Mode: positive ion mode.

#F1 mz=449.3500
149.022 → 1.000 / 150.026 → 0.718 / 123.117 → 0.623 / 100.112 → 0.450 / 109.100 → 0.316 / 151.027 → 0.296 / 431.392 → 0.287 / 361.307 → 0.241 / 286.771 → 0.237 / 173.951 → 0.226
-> Low-mass fragments fit 123.117 C9H15+, 109.100 C8H13+, 100.112 C6H14N+. Retention time: 79.6 min.

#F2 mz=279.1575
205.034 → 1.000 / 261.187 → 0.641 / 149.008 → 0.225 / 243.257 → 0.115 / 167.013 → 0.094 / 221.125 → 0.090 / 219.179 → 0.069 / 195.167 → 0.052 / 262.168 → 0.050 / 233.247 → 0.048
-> Composition C16H23O4+; not identified further. A better scan would help confirm this. Some main peaks are unassigned, so the spectrum may be mixed. Retention time: 80.5 min.

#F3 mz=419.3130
149.022 → 1.000 C8H5O3+ / 100.112 → 0.124 / 123.041 → 0.073 / 360.837 → 0.066 / 101.115 → 0.055 / 304.919 → 0.054 / 123.079 → 0.052 C8H11O+ / 109.101 → 0.048 C8H13+ / 401.300 → 0.034 / 116.056 → 0.029
-> C26H43O4+; most likely C26H42O4 as [M+H]+. No structure assigned. Confidence 0.79. Retention time: 77.6 min.
Possible structures for C26H42O4 [M+H]+ (probability): Diisononyl phthalate, CC(C)CCCCCCOC(=O)c1ccccc1C(=O)OCCCCCCC(C)C 0.09; Octyl decyl phthalate, CCCCCCCCCCOC(=O)c1ccccc1C(=O)OCCCCCCCC 0.05; Dinonyl phthalate, CCCCCCCCCOC(=O)c1ccccc1C(=O)OCCCCCCCCC 0.03; not listed 0.83

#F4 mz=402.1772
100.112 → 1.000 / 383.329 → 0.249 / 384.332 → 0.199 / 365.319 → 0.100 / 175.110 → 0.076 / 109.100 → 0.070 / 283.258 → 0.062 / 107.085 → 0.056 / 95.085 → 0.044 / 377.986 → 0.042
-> Low-mass fragments fit 109.100 C8H13+, 107.085 C8H11+, 100.112 C6H14N+. Retention time: 80.1 min.

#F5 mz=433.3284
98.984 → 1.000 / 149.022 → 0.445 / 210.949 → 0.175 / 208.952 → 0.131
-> Tentative composition C27H45O4+. Some main peaks are unassigned, so the spectrum may be mixed. Retention time: 79.7 min.

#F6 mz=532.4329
100.112 → 1.000 C6H14N+ / 133.085 → 0.141 / 165.090 → 0.089 C10H13O2+ / 277.214 → 0.076 C18H29O2+ / 297.057 → 0.075 / 472.874 → 0.068 / 109.101 → 0.056 C8H13+ / 431.064 → 0.049 / 514.402 → 0.039 / 490.892 → 0.039
-> Tentative composition C33H58NO4+. A better scan would help confirm this. Confidence 0.78. Retention time: 80.2 min.

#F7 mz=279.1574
149.022 → 1.000 C8H5O3+ loss of C8H18O / 109.101 → 0.449 C8H13+ loss of C8H10O4 / 261.217 → 0.357 / 137.095 → 0.353 C9H13O+ loss of C7H10O3 / 95.085 → 0.262 C7H11+ loss of C9H12O4 / 123.080 → 0.243 C8H11O+ loss of C8H12O3 / 107.085 → 0.222 C8H11+ loss of C8H12O4 / 123.116 → 0.213 C9H15+ loss of C7H8O4 / 121.100 → 0.197 C9H13+ loss of C7H10O4 / 116.967 → 0.185
-> C16H23O4+; most likely C16H22O4 as [M+H]+. No structure assigned. Likely class: Benzene and substituted derivatives. Confidence 0.85. Retention time: 79.0 min.
Possible structures for C16H22O4 [M+H]+ (probability): Dibutyl phthalate, CCCCOC(=O)c1ccccc1C(=O)OCCCC 0.26; MEHP, CCCCC(CC)COC(=O)c1ccccc1C(=O)O 0.09; Diisobutyl phthalate, CC(C)COC(=O)c1ccccc1C(=O)OCC(C)C 0.08; Octyl hydrogen phthalate, CCCCCCCCOC(=O)c1ccccc1C(=O)O 0.04; not listed 0.53

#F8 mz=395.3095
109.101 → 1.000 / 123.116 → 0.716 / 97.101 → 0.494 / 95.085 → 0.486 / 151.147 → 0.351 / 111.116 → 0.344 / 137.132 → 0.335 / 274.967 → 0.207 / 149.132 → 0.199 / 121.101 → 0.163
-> Low-mass fragments fit 151.147 C11H19+, 149.132 C11H17+, 137.132 C10H17+, 123.116 C9H15+, 121.101 C9H13+, 111.116 C8H15+, 109.101 C8H13+, 97.101 C7H13+, 95.085 C7H11+. Retention time: 80.6 min.

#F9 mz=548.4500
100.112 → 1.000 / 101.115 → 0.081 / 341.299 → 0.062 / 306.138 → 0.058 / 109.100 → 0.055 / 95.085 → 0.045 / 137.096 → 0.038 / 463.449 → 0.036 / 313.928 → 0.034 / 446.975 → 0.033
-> Tentative formulas, best first: C30H62NO7+ (44% of fragment height). Low-mass fragments fit 109.100 C8H13+, 100.112 C6H14N+. Retention time: 80.0 min.

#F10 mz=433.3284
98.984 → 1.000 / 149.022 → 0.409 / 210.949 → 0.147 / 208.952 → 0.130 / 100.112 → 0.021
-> Tentative composition C27H45O4+. Some main peaks are unassigned, so the spectrum may be mixed. Retention time: 78.6 min.

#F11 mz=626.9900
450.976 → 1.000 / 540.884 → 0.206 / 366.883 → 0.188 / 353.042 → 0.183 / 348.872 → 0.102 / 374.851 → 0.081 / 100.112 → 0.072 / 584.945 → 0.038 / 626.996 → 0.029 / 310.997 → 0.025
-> Reads as inorganic or metal-containing ion. Confidence 0.80. Retention time: 80.2 min.

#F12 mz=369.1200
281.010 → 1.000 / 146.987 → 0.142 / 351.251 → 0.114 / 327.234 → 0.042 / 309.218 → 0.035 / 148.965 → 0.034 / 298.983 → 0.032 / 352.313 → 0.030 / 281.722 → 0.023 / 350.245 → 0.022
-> Reads as siloxane background ion. A better scan would help confirm this. Confidence 0.93. Retention time: 77.8 min.

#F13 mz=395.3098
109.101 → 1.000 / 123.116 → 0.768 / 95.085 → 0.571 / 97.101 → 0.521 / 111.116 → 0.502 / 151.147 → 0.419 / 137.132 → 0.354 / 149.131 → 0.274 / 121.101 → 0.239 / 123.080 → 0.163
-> Low-mass fragments fit 151.147 C11H19+, 149.131 C11H17+, 137.132 C10H17+, 123.116 C9H15+, 121.101 C9H13+, 111.116 C8H15+, 109.101 C8H13+, 97.101 C7H13+, 95.085 C7H11+. Retention time: 78.3 min.

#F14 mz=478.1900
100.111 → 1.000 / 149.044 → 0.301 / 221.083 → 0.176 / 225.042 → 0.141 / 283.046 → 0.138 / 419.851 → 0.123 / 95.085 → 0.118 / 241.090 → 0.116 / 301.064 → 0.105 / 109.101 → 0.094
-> Low-mass fragments fit 109.101 C8H13+, 100.111 C6H14N+, 95.085 C7H11+. Retention time: 77.3 min.

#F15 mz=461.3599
149.022 → 1.000 C8H5O3+ / 100.112 → 0.116 / 387.173 → 0.090 / 461.355 → 0.060 C29H49O4+ (precursor) / 255.120 → 0.037 / 318.103 → 0.031 / 342.060 → 0.031 / 353.302 → 0.030 / 231.224 → 0.028 / 98.870 → 0.028
-> C29H49O4+; most likely C29H48O4 as [M+H]+. No structure assigned. Likely class: Benzene and substituted derivatives. Confidence 0.91. Retention time: 78.0 min.
Possible structures for C29H48O4 [M+H]+ (probability): 1-O-decyl 2-O-undecyl benzene-1,2-dicarboxylate, CCCCCCCCCCCOC(=O)c1ccccc1C(=O)OCCCCCCCCCC 0.16; 2-henicosoxycarbonylbenzoic acid, CCCCCCCCCCCCCCCCCCCCCOC(=O)c1ccccc1C(=O)O 0.10; 2-O-heptan-2-yl 1-O-tetradecyl benzene-1,2-dicarboxylate, CCCCCCCCCCCCCCOC(=O)c1ccccc1C(=O)OC(C)CCCCC 0.03; not listed 0.71

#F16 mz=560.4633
100.112 → 1.000 C6H14N+ / 95.085 → 0.057 C7H11+ / 360.268 → 0.044 / 397.077 → 0.041 / 317.795 → 0.041 / 375.106 → 0.039 / 142.817 → 0.038 / 92.087 → 0.038 / 452.875 → 0.038 / 220.139 → 0.038
-> Tentative composition C35H62NO4+. A better scan would help confirm this. Confidence 0.80. Retention time: 79.7 min.

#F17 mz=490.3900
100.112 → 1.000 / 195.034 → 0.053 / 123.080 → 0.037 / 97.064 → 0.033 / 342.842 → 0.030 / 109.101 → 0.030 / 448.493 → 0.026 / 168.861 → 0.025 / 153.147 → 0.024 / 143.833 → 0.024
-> Tentative formulas, best first: C27H56NO4S+ (59% of fragment height). Low-mass fragments fit 100.112 C6H14N+. Retention time: 79.3 min.

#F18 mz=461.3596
149.022 → 1.000 C8H5O3+ / 100.111 → 0.110 / 255.120 → 0.083 / 387.168 → 0.076 / 461.355 → 0.051 / 257.174 → 0.037 / 95.085 → 0.037 / 101.114 → 0.036 / 151.978 → 0.035 / 182.076 → 0.035
-> C29H49O4+; most likely C29H48O4 as [M+H]+. No structure assigned. Confidence 0.90. Retention time: 79.1 min.
Possible structures for C29H48O4 [M+H]+ (probability): 1-O-decyl 2-O-undecyl benzene-1,2-dicarboxylate, CCCCCCCCCCCOC(=O)c1ccccc1C(=O)OCCCCCCCCCC 0.16; 2-henicosoxycarbonylbenzoic acid, CCCCCCCCCCCCCCCCCCCCCOC(=O)c1ccccc1C(=O)O 0.10; 2-O-heptan-2-yl 1-O-tetradecyl benzene-1,2-dicarboxylate, CCCCCCCCCCCCCCOC(=O)c1ccccc1C(=O)OC(C)CCCCC 0.03; not listed 0.71

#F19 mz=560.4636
100.112 → 1.000 C6H14N+ / 109.101 → 0.084 C8H13+ / 255.113 → 0.057 / 123.080 → 0.052 C8H11O+ / 106.115 → 0.047 / 136.968 → 0.046 / 95.085 → 0.045 C7H11+ / 160.899 → 0.044 / 524.350 → 0.044 / 136.913 → 0.042
-> Tentative composition C35H62NO4+. A better scan would help confirm this. Confidence 0.77. Retention time: 78.6 min.

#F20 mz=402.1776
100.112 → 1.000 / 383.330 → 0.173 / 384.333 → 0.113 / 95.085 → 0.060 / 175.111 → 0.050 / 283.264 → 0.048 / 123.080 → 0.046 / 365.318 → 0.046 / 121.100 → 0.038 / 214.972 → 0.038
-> Low-mass fragments fit 100.112 C6H14N+, 95.085 C7H11+. Retention time: 77.9 min.

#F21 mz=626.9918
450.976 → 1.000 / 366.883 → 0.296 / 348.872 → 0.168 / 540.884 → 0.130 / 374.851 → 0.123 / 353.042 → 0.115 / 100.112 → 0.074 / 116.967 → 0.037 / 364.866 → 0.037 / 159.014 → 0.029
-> Reads as inorganic or metal-containing ion. Confidence 0.80. Retention time: 79.1 min.

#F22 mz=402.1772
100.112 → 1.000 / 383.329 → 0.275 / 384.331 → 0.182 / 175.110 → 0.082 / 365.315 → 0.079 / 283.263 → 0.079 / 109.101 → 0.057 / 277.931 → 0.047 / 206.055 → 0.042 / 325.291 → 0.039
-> Low-mass fragments fit 109.101 C8H13+, 100.112 C6H14N+. Retention time: 79.0 min.

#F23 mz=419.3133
149.022 → 1.000 C8H5O3+ / 100.112 → 0.117 / 123.080 → 0.072 C8H11O+ / 361.016 → 0.066 / 304.924 → 0.055 / 137.055 → 0.050 / 360.840 → 0.047 / 101.114 → 0.044 / 109.101 → 0.043 C8H13+ / 401.305 → 0.042
-> Tentative composition C26H43O4+. A better scan would help confirm this. Confidence 0.89. Retention time: 78.7 min.

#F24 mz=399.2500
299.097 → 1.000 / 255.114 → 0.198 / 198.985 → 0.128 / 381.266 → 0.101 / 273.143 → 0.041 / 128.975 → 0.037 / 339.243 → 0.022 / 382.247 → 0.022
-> Tentative composition C18H40O7P+. A better scan would help confirm this. Some main peaks are unassigned, so the spectrum may be mixed. Retention time: 80.8 min.

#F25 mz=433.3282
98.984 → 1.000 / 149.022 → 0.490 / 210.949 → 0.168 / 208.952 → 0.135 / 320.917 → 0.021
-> Tentative composition C27H45O4+. Some main peaks are unassigned, so the spectrum may be mixed. Retention time: 77.5 min.

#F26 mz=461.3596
149.022 → 1.000 C8H5O3+ / 387.170 → 0.112 / 100.112 → 0.088 / 255.120 → 0.070 / 389.251 → 0.045 / 350.667 → 0.034 / 359.322 → 0.034 / 201.076 → 0.031 / 150.078 → 0.029 / 341.310 → 0.028
-> C29H49O4+; most likely C29H48O4 as [M+H]+. No structure assigned. Confidence 0.91. Retention time: 80.2 min.
Possible structures for C29H48O4 [M+H]+ (probability): 1-O-decyl 2-O-undecyl benzene-1,2-dicarboxylate, CCCCCCCCCCCOC(=O)c1ccccc1C(=O)OCCCCCCCCCC 0.16; 2-henicosoxycarbonylbenzoic acid, CCCCCCCCCCCCCCCCCCCCCOC(=O)c1ccccc1C(=O)O 0.10; 2-O-heptan-2-yl 1-O-tetradecyl benzene-1,2-dicarboxylate, CCCCCCCCCCCCCCOC(=O)c1ccccc1C(=O)OC(C)CCCCC 0.03; not listed 0.71

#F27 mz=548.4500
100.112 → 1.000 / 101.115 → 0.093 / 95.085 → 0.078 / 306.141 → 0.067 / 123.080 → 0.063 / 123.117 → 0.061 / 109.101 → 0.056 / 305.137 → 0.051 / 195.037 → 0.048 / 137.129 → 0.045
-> Tentative formulas, best first: C30H62NO7+ (46% of fragment height). Low-mass fragments fit 123.117 C9H15+, 109.101 C8H13+, 100.112 C6H14N+, 95.085 C7H11+. Retention time: 78.9 min.

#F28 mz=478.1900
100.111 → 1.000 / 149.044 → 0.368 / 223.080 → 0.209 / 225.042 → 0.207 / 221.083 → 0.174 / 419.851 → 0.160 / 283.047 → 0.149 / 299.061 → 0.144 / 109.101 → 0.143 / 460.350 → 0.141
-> Low-mass fragments fit 109.101 C8H13+, 100.111 C6H14N+. Retention time: 78.4 min.

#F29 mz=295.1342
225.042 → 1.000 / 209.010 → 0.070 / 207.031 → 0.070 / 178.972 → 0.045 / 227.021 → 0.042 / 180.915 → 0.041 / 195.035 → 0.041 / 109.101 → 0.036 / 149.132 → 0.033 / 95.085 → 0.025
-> Reads as siloxane background ion. Confidence 0.95. Retention time: 77.5 min.

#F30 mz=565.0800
100.112 → 1.000 C6H14N+ / 109.100 → 0.390 C8H13+ / 95.085 → 0.344 C7H11+ / 282.278 → 0.295 / 299.307 → 0.282 / 97.101 → 0.242 C7H13+ / 327.335 → 0.225 / 267.267 → 0.203 / 383.069 → 0.191 / 222.927 → 0.170 C4O9P+
-> Tentative composition C16H27N2O16P2+. Confidence 0.71. Retention time: 77.2 min.
Possible structures for C16H26N2O16P2 [M+H]+ (probability): dTDP-D-glucose, Cc1cn(C2CC(O)C(COP(=O)(O)OP(=O)(O)OC3OC(CO)C(O)C(O)C3O)O2)c(=O)[nH]c1=O 0.14; not listed 0.86

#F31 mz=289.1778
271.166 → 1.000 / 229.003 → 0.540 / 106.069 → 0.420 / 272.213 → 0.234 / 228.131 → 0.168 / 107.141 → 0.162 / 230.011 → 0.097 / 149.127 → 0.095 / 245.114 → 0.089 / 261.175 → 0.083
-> Tentative composition C18H25O3+. Some main peaks are unassigned, so the spectrum may be mixed. Retention time: 77.5 min.

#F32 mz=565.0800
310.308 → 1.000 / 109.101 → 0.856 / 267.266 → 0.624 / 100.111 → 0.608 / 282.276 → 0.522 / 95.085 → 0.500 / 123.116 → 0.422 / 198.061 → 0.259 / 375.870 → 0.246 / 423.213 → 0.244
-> Tentative composition C16H27N2O16P2+. A better scan would help confirm this. Retention time: 79.6 min.

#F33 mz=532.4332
100.112 → 1.000 C6H14N+ / 133.085 → 0.093 / 277.215 → 0.087 C18H29O2+ / 165.090 → 0.073 C10H13O2+ / 472.875 → 0.072 / 233.188 → 0.050 C16H25O+ / 297.054 → 0.048 / 490.891 → 0.042 / 180.975 → 0.034 / 95.086 → 0.032
-> Tentative composition C33H58NO4+. A better scan would help confirm this. Confidence 0.77. Retention time: 79.1 min.

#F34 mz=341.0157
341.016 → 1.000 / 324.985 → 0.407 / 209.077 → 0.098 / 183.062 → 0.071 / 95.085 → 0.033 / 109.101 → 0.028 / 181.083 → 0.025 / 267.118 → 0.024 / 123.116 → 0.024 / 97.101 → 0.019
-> Low-mass fragments fit 123.116 C9H15+, 109.101 C8H13+, 95.085 C7H11+. Retention time: 80.1 min.

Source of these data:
Source: Mus musculus
MS platform: LTQ Orbitrap Velos
Time: 7 days
Method: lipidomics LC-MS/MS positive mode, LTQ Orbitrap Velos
Material: lung
Project: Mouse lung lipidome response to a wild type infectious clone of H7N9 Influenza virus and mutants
